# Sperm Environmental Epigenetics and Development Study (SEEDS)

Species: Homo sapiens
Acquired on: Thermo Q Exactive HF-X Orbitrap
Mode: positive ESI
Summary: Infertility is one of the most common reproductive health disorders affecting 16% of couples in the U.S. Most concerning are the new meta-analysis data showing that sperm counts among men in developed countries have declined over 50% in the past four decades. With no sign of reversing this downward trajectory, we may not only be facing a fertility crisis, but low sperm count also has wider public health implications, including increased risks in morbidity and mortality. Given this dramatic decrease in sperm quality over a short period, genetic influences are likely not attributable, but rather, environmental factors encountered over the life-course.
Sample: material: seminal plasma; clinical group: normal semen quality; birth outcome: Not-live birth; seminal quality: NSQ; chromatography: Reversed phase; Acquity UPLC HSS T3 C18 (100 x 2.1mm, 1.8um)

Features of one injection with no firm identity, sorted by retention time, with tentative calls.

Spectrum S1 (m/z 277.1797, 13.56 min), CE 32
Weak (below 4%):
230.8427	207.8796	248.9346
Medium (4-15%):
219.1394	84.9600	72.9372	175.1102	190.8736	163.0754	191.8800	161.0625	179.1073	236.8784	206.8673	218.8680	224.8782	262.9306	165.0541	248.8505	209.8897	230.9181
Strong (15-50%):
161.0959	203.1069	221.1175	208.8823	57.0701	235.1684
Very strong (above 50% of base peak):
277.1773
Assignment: Losses from the precursor: C2H2O to 235.1684, C4H8 to 221.1175. Candidate ion formulas, none certain: C17H25O3+ (score 0.53, explains 39%). Assuming C17H25O3+: peaks explained: 221.1175 C13H17O3+, 203.1069 C13H15O2+, 179.1073 C11H15O2+, 165.0541 C9H9O3+, 163.0754 C10H11O2+, 161.0959 C11H13O+, 57.0701 C4H9+. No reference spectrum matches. The spectrum may be mixed.

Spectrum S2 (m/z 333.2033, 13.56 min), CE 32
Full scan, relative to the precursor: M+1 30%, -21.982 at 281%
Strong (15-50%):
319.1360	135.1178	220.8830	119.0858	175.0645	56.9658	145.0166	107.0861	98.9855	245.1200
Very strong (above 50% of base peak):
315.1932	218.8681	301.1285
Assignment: Losses from the precursor: H2O to 315.1932. Low-mass fragments fit 119.0858 C9H11+, 107.0861 C8H11+. No formula scored well. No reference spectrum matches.

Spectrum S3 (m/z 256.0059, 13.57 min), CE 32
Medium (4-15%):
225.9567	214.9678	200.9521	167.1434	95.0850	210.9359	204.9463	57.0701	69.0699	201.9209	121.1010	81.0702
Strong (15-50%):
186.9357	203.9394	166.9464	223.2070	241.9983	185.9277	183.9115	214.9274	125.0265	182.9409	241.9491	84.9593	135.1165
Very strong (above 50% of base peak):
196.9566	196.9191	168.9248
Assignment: Reads as inorganic or metal-containing ion. The spectrum may be mixed.
